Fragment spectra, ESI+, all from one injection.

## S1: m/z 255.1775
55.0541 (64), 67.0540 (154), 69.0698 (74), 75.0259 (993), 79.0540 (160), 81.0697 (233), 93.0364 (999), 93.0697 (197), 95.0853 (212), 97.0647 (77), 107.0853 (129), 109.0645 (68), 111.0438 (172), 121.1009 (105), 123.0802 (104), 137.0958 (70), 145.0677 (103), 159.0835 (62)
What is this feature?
Formula candidates: C15H27OS+ (score 0.52, explains 95%). If C15H27OS+: main product ions: 159.0835 C8H15OS+, 145.0677 C7H13OS+, 137.0958 C9H13O+, 123.0802 C8H11O+, 121.1009 C9H13+, 109.0645 C7H9O+, 107.0853 C8H11+, 97.0647 C6H9O+, 95.0853 C7H11+, 93.0697 C7H9+, 93.0364 C3H9OS+, 81.0697 C6H9+, 79.0540 C6H7+, 75.0259 C3H7S+, 69.0698 C5H9+, 67.0540 C5H7+, 55.0541 C4H7+. The spectrum may be mixed. Eluted at 11.4 min. Energy setting: 35.

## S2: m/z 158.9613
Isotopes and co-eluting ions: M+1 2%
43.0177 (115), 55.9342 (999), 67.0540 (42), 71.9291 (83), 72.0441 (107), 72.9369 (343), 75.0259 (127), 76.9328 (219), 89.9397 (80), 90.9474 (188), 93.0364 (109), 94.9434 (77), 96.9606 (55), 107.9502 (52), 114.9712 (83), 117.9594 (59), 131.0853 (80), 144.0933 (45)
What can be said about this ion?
Reads as iron adduct ion (FeC3H5NO3+). Confidence 0.97. Eluted at 11.4 min. Energy setting: 35.

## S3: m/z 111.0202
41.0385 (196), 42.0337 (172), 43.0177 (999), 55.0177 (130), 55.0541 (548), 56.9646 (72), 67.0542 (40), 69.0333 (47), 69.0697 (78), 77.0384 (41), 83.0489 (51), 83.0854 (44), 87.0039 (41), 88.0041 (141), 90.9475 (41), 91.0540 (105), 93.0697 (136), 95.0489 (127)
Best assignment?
Small ions: 55.0177 C3H3O+, 43.0177 C2H3O+. Eluted at 11.4 min. Energy setting: 35.

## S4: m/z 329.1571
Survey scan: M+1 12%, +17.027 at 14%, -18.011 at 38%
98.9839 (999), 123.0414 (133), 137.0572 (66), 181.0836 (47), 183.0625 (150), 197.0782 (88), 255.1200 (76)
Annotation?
Formula candidates: C14H26NaO7+ (score 0.30, explains 86%). Eluted at 11.5 min. Energy setting: 35.

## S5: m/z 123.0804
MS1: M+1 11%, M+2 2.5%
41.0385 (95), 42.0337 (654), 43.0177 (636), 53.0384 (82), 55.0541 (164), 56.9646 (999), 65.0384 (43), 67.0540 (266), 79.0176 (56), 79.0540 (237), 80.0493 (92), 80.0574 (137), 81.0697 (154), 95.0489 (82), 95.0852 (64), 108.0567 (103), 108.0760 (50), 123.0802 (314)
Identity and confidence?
Likely formula C8H10O ([M+H]+, ion C8H11O+). Eluted at 11.5 min. Energy setting: 45.

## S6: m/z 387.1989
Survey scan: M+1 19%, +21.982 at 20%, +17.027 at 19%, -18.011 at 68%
80.0232 (80), 95.1105 (72), 97.0646 (69, C6H9O+), 112.9661 (70), 123.0414 (407, C5H8NaO2+), 123.0802 (109, C8H11O+), 125.0206 (129, C4H6NaO3+), 137.0574 (75, C6H10NaO2+), 138.0649 (102), 149.0707 (75), 179.1047 (106, C9H16NaO2+), 181.0833 (347, C8H14NaO3+), 183.0627 (906, C7H12NaO4+), 195.0988 (347, C9H16NaO3+), 197.0785 (133, C8H14NaO4+), 238.2728 (72), 255.1201 (999, C11H20NaO5+)
Best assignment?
Likely formula C17H32O8 ([M+Na]+, ion C17H32NaO8+). Confidence 0.81. Eluted at 11.5 min. Energy setting: 35.

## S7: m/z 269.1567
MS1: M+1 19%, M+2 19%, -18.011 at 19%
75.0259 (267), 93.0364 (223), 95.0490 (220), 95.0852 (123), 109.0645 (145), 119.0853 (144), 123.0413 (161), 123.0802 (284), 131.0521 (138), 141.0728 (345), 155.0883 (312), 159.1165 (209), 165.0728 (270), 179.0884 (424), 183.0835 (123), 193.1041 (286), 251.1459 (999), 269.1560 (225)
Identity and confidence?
Neutral losses: H2O to 251.1459. Formula candidates: C15H25O2S+ (score 0.83, explains 96%). If C15H25O2S+: assigned ions: 251.1459 C15H23OS+, 193.1041 C12H17S+, 183.0835 C10H15OS+, 179.0884 C11H15S+, 165.0728 C10H13S+, 159.1165 C12H15+, 155.0883 C9H15S+, 141.0728 C8H13S+, 131.0521 C6H11OS+, 123.0802 C8H11O+, 119.0853 C9H11+, 109.0645 C7H9O+, 95.0852 C7H11+, 95.0490 C6H7O+, 93.0364 C3H9OS+, 75.0259 C3H7S+. Eluted at 11.5 min. Energy setting: 20.

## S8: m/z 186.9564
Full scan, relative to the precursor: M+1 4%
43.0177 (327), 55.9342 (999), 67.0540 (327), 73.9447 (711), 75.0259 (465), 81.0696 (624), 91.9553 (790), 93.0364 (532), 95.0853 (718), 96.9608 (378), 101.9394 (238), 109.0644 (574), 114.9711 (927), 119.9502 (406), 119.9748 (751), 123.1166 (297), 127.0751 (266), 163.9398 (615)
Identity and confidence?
Reads as iron adduct ion (FeC4H5NO4+). Confidence 0.86. Eluted at 11.5 min. Energy setting: 20.

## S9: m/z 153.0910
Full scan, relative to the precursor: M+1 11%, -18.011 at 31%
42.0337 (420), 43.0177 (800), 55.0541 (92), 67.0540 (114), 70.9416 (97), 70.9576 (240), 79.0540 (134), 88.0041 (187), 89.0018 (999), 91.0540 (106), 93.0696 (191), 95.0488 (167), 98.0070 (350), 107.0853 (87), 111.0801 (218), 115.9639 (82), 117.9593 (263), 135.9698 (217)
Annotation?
Composition C9H13O2+; not identified further. Much of the strong signal is not assigned to this ion. Eluted at 11.5 min. Energy setting: 35.

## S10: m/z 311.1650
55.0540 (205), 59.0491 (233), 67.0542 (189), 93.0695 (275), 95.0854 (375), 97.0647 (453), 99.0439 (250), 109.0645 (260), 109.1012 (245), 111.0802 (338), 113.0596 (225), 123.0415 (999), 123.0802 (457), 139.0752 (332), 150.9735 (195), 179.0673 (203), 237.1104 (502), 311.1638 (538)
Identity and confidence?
Small ions: 139.0752 C8H11O2+, 123.0802 C8H11O+, 113.0596 C6H9O2+, 111.0802 C7H11O+, 109.1012 C8H13+, 109.0645 C7H9O+, 99.0439 C5H7O2+, 97.0647 C6H9O+, 95.0854 C7H11+, 93.0695 C7H9+, 67.0542 C5H7+, 59.0491 C3H7O+, 55.0540 C4H7+. The spectrum may be mixed. Eluted at 11.5 min. Energy setting: 35.

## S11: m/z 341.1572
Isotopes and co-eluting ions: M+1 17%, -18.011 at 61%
81.0697 (241, C6H9+), 97.0647 (396, C6H9O+), 103.9573 (168), 109.0644 (230, C7H9O+), 113.0595 (222, C6H9O2+), 118.8825 (177), 123.0414 (577, C5H8NaO2+), 123.0802 (358, C8H11O+), 137.0958 (358, C9H13O+), 147.8189 (176), 151.8937 (202), 181.0836 (458, C8H14NaO3+), 183.0626 (634, C7H12NaO4+), 193.0839 (459, C9H14NaO3+), 195.1002 (169, C11H15O3+), 209.0783 (999, C9H14NaO4+), 316.1210 (167)
What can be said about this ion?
Likely formula C15H26O7 ([M+Na]+, ion C15H26NaO7+). A better scan would help confirm this. Confidence 0.74. Eluted at 11.5 min. Energy setting: 35.

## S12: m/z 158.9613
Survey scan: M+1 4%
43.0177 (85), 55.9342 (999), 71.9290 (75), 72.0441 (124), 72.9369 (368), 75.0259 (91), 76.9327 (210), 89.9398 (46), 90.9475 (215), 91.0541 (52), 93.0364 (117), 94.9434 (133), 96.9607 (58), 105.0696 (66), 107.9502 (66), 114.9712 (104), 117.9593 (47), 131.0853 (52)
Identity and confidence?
Reads as iron adduct ion (FeC3H5NO3+). Confidence 0.97. Eluted at 11.5 min. Energy setting: 35.

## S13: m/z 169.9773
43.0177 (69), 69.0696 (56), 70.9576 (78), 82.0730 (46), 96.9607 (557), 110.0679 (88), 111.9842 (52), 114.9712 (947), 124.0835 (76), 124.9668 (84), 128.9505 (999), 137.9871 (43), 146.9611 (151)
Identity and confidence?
Reads as inorganic or metal-containing ion. Confidence 0.80. Eluted at 11.5 min. Energy setting: 20.

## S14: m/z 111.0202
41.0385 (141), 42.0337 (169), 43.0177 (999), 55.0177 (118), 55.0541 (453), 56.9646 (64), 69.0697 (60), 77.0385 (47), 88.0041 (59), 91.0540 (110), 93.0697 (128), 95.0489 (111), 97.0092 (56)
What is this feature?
Small ions: 55.0177 C3H3O+, 43.0177 C2H3O+. Eluted at 11.5 min. Energy setting: 35.

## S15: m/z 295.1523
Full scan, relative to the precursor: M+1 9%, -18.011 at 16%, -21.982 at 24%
81.0697 (171, C6H9+), 93.0696 (164, C7H9+), 95.0490 (176, C6H7O+), 95.0854 (225, C7H11+), 97.0644 (232, C6H9O+), 99.0439 (193, C5H7O2+), 107.0855 (177, C8H11+), 109.1005 (160, C8H13+), 121.1009 (234, C9H13+), 123.0414 (999, C5H8NaO2+), 123.0802 (579, C8H11O+), 137.0956 (218, C9H13O+), 151.0752 (166, C9H11O2+), 179.0673 (211, C8H12NaO3+), 181.0835 (406, C8H14NaO3+), 235.1309 (161, C12H20NaO3+), 237.1097 (348, C11H18NaO4+), 295.1515 (176, C14H24NaO5+ precursor)
What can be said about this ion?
Ion formula probably C14H24NaO5+. A better scan would help confirm this. Confidence 0.73. Eluted at 11.5 min. Energy setting: 35.

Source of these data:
Source: Homo sapiens
Mass spectrometer: Thermo Orbitrap Fusion Lumos Tribrid
Sample metadata: method: reversed-phase positive mode; treatment: rapamycin (mTOR inhibitor); material: CAR-T cells; health: leukemia, short-term responder to CD19 CAR T therapy; outcome: Short term responders
Project: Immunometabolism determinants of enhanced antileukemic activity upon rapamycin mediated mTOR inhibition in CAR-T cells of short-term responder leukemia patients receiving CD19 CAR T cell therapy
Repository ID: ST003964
